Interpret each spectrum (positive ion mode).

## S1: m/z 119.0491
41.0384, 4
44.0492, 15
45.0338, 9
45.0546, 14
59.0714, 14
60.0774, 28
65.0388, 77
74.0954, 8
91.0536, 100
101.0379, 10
Ion formula C8H7O+; adduct and structure open. Confidence 0.99. Eluted at 1489 s.
Possible structures (probability): Phenylacetic acid, O=C(O)Cc1ccccc1 as [M+H-H2O]+ (30%) | Benzofuran, c1ccc2occc2c1 as [M+H]+ (14%) | something else (56%)
Fragment ions: 101.0379: C8H5+ | 91.0536: C7H7+ | 65.0388: C5H5+

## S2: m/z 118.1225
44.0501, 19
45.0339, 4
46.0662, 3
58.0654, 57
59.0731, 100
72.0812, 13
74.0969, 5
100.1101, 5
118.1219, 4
Likely N,N-Diethylethanolamine, CCN(CC)CCO (C6H15NO, [M+H]+). Likely class: Organonitrogen compounds. Confidence 0.80. Eluted at 1572 s.
Possible structures for C6H15NO [M+H]+ (probability): N,N-Diethylethanolamine, CCN(CC)CCO (80%) | something else (20%)
Fragment ions: 118.1219: precursor | 74.0969: C4H12N+ | 72.0812: C4H10N+ | 58.0654: C3H8N+ | 45.0339: C2H5O+ | 44.0501: C2H6N+

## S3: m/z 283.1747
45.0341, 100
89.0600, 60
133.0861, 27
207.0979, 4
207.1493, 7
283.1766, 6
Tentatively Hexaethylene glycol, OCCOCCOCCOCCOCCOCCO (C12H26O7, [M+H]+). Likely class: Organooxygen compounds. Confidence 0.69. Eluted at 1566 s.
Possible structures for C12H26O7 [M+H]+ (probability): Hexaethylene glycol, OCCOCCOCCOCCOCCOCCO (69%) | something else (31%)
Fragment ions: 283.1766: precursor | 133.0861: C6H13O3+ | 89.0600: C4H9O2+ | 45.0341: C2H5O+

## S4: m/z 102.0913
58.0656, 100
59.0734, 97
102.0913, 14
[M]+ of C5H12NO; probably Glycine betaine aldehyde, C[N+](C)(C)CC=O or a near isomer. Confidence 0.84. Eluted at 1450 s.
Possible structures for C5H12NO [M]+ (probability): Glycine betaine aldehyde, C[N+](C)(C)CC=O (47%) | something else (53%)
Fragment ions: 102.0913: precursor | 58.0656: C3H8N+

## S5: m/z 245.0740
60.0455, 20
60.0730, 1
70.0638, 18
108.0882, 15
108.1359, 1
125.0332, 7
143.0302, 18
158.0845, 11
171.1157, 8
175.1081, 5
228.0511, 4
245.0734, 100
Tentatively Antibiotic SF 1933, NC(=O)NC(C=O)C(O)C(O)C(O)CO (C7H14N2O6, [M+Na]+). Confidence 0.57. Eluted at 1483 s.
Possible structures for C7H14N2O6 [M+Na]+ (probability): Antibiotic SF 1933, NC(=O)NC(C=O)C(O)C(O)C(O)CO (57%) | something else (43%)
Fragment ions: 245.0734: precursor | 70.0638: C4H8N+ | 60.0455: C2H6NO+

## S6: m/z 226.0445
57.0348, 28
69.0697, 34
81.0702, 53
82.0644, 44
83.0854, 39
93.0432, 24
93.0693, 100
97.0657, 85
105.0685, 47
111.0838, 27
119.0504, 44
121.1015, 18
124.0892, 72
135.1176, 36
No formula scored well. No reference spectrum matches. Eluted at 1485 s.

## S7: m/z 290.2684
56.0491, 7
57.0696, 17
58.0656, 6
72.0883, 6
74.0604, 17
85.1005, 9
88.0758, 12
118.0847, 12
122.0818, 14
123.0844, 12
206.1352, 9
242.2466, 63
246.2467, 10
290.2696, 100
[M+H]+ of C16H35NO3; a weak lead is N,N-bis(2-hydroxyethyl)dodecan-1-amine oxide, CCCCCCCCCCCC[N+]([O-])(CCO)CCO or something close to it. Likely class: Organonitrogen compounds. Confidence 0.51. Eluted at 1542 s.
Possible structures for C16H35NO3 [M+H]+ (probability): N,N-bis(2-hydroxyethyl)dodecan-1-amine oxide, CCCCCCCCCCCC[N+]([O-])(CCO)CCO (29%) | something else (71%)
Fragment ions: 290.2696: precursor | 242.2466: C15H32NO+ | 122.0818: C4H12NO3+ | 88.0758: C4H10NO+ | 85.1005: C6H13+ | 74.0604: C3H8NO+ | 58.0656: C3H8N+ | 57.0696: C4H9+ | 56.0491: C3H6N+

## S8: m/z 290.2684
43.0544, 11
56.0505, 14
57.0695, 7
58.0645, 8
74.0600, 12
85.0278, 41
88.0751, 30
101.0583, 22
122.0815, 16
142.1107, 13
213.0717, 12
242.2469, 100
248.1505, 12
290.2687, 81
Ion formula probably C16H36NO3+. Confidence 0.86. Eluted at 1472 s.
Fragment ions: 290.2687: precursor | 242.2469: C15H32NO+ | 122.0815: C4H12NO3+ | 101.0583: C5H9O2+ | 88.0751: C4H10NO+ | 85.0278: C4H5O2+ | 74.0600: C3H8NO+ | 58.0645: C3H8N+ | 57.0695: C4H9+ | 56.0505: C3H6N+ | 43.0544: C3H7+

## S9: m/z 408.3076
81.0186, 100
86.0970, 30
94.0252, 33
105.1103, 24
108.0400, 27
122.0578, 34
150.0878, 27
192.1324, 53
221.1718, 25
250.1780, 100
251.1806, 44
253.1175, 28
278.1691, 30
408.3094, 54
By mass alone: 86.0970 C5H12N+. No formula scored well. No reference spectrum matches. Eluted at 1437 s.

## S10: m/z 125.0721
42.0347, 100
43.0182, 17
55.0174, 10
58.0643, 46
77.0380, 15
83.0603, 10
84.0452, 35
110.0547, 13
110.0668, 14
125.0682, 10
By mass alone: 84.0452 C4H6NO+, 83.0603 C4H7N2+, 55.0174 C3H3O+, 43.0182 C2H3O+, 42.0347 C2H4N+. No formula scored well. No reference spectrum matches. Eluted at 1487 s.

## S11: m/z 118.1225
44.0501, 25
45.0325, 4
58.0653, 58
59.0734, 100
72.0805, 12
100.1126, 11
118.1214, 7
Likely N,N-Diethylethanolamine, CCN(CC)CCO (C6H15NO, [M+H]+). Likely class: Organonitrogen compounds. Confidence 0.80. Eluted at 1540 s.
Possible structures for C6H15NO [M+H]+ (probability): N,N-Diethylethanolamine, CCN(CC)CCO (80%) | something else (20%)
Fragment ions: 118.1214: precursor | 100.1126: C6H14N+ | 72.0805: C4H10N+ | 58.0653: C3H8N+ | 44.0501: C2H6N+

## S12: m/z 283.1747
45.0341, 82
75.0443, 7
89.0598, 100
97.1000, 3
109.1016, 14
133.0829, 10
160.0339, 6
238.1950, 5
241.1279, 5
Tentatively Hexaethylene glycol, OCCOCCOCCOCCOCCOCCO (C12H26O7, [M+H]+). Likely class: Organooxygen compounds. Confidence 0.67. Eluted at 1410 s.
Possible structures for C12H26O7 [M+H]+ (probability): Hexaethylene glycol, OCCOCCOCCOCCOCCOCCO (67%) | something else (33%)
Fragment ions: 241.1279: C9H21O7+ | 109.1016: C8H13+ | 89.0598: C4H9O2+ | 75.0443: C3H7O2+ | 45.0341: C2H5O+

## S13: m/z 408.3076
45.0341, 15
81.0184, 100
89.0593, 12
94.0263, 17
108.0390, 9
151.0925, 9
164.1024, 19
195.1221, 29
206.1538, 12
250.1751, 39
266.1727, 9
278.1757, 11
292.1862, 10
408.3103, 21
By mass alone: 89.0593 C4H9O2+, 45.0341 C2H5O+. No formula scored well. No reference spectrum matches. Eluted at 1402 s.

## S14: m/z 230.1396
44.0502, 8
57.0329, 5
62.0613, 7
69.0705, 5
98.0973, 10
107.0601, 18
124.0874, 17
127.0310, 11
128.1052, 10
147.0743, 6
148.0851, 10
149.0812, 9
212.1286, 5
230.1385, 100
Ion formula probably C12H16N5+. This scan alone may not settle the call. Confidence 0.86. Eluted at 1565 s.
Fragment ions: 230.1385: precursor | 149.0812: C7H9N4+ | 124.0874: C6H10N3+ | 107.0601: C6H7N2+ | 98.0973: C6H12N+ | 69.0705: C5H9+ | 44.0502: C2H6N+

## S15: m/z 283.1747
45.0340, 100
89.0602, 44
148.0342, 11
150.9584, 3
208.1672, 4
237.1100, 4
Tentatively Hexaethylene glycol, OCCOCCOCCOCCOCCOCCO (C12H26O7, [M+H]+). Likely class: Organooxygen compounds. Confidence 0.68. Eluted at 1533 s.
Possible structures for C12H26O7 [M+H]+ (probability): Hexaethylene glycol, OCCOCCOCCOCCOCCOCCO (68%) | something else (32%)
Fragment ions: 89.0602: C4H9O2+ | 45.0340: C2H5O+

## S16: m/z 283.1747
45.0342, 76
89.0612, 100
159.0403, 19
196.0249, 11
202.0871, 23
Ion formula C12H27O7+; adduct and structure open. This scan alone may not settle the call. Much of the strong signal is not assigned to this ion. Eluted at 1448 s.

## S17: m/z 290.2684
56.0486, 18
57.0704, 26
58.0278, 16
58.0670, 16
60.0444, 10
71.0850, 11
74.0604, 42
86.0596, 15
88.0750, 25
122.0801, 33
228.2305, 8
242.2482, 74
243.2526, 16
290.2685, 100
[M+H]+ of C16H35NO3; a weak lead is N,N-bis(2-hydroxyethyl)dodecan-1-amine oxide, CCCCCCCCCCCC[N+]([O-])(CCO)CCO or something close to it. Likely class: Organonitrogen compounds. Confidence 0.51. Eluted at 1506 s.
Possible structures for C16H35NO3 [M+H]+ (probability): N,N-bis(2-hydroxyethyl)dodecan-1-amine oxide, CCCCCCCCCCCC[N+]([O-])(CCO)CCO (30%) | something else (70%)
Fragment ions: 290.2685: precursor | 242.2482: C15H32NO+ | 228.2305: C14H30NO+ | 122.0801: C4H12NO3+ | 88.0750: C4H10NO+ | 86.0596: C4H8NO+ | 74.0604: C3H8NO+ | 71.0850: C5H11+ | 60.0444: C2H6NO+ | 58.0278: C2H4NO+ | 57.0704: C4H9+ | 56.0486: C3H6N+

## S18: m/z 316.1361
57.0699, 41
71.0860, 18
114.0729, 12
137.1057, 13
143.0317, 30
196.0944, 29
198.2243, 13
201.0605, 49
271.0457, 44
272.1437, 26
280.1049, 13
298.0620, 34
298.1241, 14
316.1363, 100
Ion formula C12H23NNaO7+; adduct and structure open. This scan alone may not settle the call. Eluted at 1547 s.

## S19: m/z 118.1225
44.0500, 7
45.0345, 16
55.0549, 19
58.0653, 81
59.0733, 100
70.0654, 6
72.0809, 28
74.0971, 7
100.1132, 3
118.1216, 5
Likely N,N-Diethylethanolamine, CCN(CC)CCO (C6H15NO, [M+H]+). Likely class: Organonitrogen compounds. Confidence 0.79. Eluted at 1419 s.
Possible structures for C6H15NO [M+H]+ (probability): N,N-Diethylethanolamine, CCN(CC)CCO (79%) | something else (21%)
Fragment ions: 118.1216: precursor | 74.0971: C4H12N+ | 72.0809: C4H10N+ | 70.0654: C4H8N+ | 58.0653: C3H8N+ | 55.0549: C4H7+ | 45.0345: C2H5O+ | 44.0500: C2H6N+

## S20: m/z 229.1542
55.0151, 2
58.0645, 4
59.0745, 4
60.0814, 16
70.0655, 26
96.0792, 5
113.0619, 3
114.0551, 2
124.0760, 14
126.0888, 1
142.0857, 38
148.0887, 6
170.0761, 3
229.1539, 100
Tentatively Tmap, CC(C(=O)N1CCCC1C(=O)[O-])[N+](C)(C)C (C11H21N2O3, [M]+). Likely class: Carboxylic acids and derivatives. Confidence 0.68. Eluted at 1406 s.
Possible structures for C11H20N2O3 [M]+ (probability): Tmap, CC(C(=O)N1CCCC1C(=O)[O-])[N+](C)(C)C (68%) | something else (32%)
Fragment ions: 229.1539: precursor | 142.0857: C7H12NO2+ | 124.0760: C7H10NO+ | 70.0655: C4H8N+ | 60.0814: C3H10N+ | 58.0645: C3H8N+

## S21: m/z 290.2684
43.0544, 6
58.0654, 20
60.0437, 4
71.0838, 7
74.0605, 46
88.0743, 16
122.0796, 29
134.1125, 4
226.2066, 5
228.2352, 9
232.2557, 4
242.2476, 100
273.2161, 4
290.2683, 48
[M+H]+ of C16H35NO3; a weak lead is N,N-bis(2-hydroxyethyl)dodecan-1-amine oxide, CCCCCCCCCCCC[N+]([O-])(CCO)CCO or something close to it. Likely class: Organonitrogen compounds. Confidence 0.51. Eluted at 1431 s.
Possible structures for C16H35NO3 [M+H]+ (probability): N,N-bis(2-hydroxyethyl)dodecan-1-amine oxide, CCCCCCCCCCCC[N+]([O-])(CCO)CCO (30%) | something else (70%)
Fragment ions: 290.2683: precursor | 242.2476: C15H32NO+ | 88.0743: C4H10NO+ | 74.0605: C3H8NO+ | 58.0654: C3H8N+ | 43.0544: C3H7+

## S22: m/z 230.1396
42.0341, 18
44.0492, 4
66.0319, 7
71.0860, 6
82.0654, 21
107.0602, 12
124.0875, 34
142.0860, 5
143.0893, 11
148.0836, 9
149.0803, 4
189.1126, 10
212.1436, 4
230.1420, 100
By mass alone: 82.0654 C5H8N+, 71.0860 C5H11+, 44.0492 C2H6N+, 42.0341 C2H4N+. Formula candidates: C11H20NO4+ (score 0.36, explains 63%). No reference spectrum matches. Eluted at 1462 s.

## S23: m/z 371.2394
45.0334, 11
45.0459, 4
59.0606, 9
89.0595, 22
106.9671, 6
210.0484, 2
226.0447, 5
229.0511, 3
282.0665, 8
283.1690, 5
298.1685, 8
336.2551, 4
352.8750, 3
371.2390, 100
By mass alone: 89.0595 C4H9O2+, 59.0606 C2H7N2+, 45.0334 C2H5O+. No formula scored well. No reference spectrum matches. Eluted at 1489 s.

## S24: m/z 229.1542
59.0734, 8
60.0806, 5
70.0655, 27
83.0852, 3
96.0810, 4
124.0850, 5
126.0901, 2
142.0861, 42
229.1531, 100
Ion formula probably C11H21N2O3+. Confidence 0.79. Eluted at 1439 s.
Possible structures for C11H20N2O3 [M]+ (probability): Tmap, CC(C(=O)N1CCCC1C(=O)[O-])[N+](C)(C)C (35%) | something else (65%)
Fragment ions: 229.1531: precursor | 142.0861: C7H12NO2+ | 126.0901: C7H12NO+ | 96.0810: C6H10N+ | 83.0852: C6H11+ | 70.0655: C4H8N+ | 60.0806: C3H10N+

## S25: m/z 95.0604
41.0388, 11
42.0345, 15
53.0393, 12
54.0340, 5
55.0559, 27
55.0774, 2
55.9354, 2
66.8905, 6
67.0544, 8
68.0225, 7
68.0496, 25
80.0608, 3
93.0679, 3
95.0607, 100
Ion formula probably C5H7N2+. The call may need more than this one scan. Confidence 0.84. Eluted at 1460 s.
Possible structures for C5H6N2 [M+H]+ (probability): 2-methylpyrazine, Cc1cnccn1 (31%) | something else (69%)
Fragment ions: 95.0607: precursor | 68.0496: C4H6N+ | 54.0340: C3H4N+ | 53.0393: C4H5+ | 42.0345: C2H4N+ | 41.0388: C3H5+

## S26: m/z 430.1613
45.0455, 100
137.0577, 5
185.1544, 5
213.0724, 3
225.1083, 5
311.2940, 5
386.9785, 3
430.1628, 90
Formula candidates: C21H24N3O7+ (score 0.48, explains 77%); C22H28N3O2S2+ (score 0.19, explains 81%). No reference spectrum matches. Eluted at 1413 s.

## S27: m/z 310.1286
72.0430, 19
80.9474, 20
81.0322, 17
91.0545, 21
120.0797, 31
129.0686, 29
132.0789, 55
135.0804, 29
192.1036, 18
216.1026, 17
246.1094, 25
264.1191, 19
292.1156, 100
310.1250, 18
Likely formula C15H19NO6 ([M+H]+, ion C15H20NO6+). Confidence 0.84. Eluted at 1549 s.
Fragment ions: 310.1250: precursor | 292.1156: C15H18NO5+ | 216.1026: C13H14NO2+ | 135.0804: C9H11O+ | 129.0686: C10H9+ | 120.0797: C8H10N+ | 91.0545: C7H7+ | 81.0322: C5H5O+

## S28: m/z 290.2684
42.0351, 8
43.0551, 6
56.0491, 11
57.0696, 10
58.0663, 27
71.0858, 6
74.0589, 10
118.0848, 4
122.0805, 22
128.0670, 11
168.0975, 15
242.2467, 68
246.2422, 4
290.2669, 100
[M+H]+ of C16H35NO3; a weak lead is N,N-bis(2-hydroxyethyl)dodecan-1-amine oxide, CCCCCCCCCCCC[N+]([O-])(CCO)CCO or something close to it. Likely class: Organonitrogen compounds. Confidence 0.50. Eluted at 1576 s.
Possible structures for C16H35NO3 [M+H]+ (probability): N,N-bis(2-hydroxyethyl)dodecan-1-amine oxide, CCCCCCCCCCCC[N+]([O-])(CCO)CCO (29%) | something else (71%)
Fragment ions: 290.2669: precursor | 246.2422: C14H32NO2+ | 242.2467: C15H32NO+ | 122.0805: C4H12NO3+ | 74.0589: C3H8NO+ | 71.0858: C5H11+ | 58.0663: C3H8N+ | 57.0696: C4H9+ | 56.0491: C3H6N+ | 43.0551: C3H7+ | 42.0351: C2H4N+

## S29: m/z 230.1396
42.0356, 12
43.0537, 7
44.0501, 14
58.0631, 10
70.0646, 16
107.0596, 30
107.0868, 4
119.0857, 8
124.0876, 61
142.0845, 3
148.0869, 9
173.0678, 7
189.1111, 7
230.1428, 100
By mass alone: 70.0646 C4H8N+, 44.0501 C2H6N+, 43.0537 C3H7+. No formula scored well. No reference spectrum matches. Eluted at 1429 s.

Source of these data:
Organism or sample type: Homo sapiens
MS platform: 6545 Q-TOF LC/MS
Dose: 10 uL injection
Study: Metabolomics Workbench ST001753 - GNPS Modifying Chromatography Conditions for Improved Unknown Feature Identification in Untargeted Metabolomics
Tags: GNPS
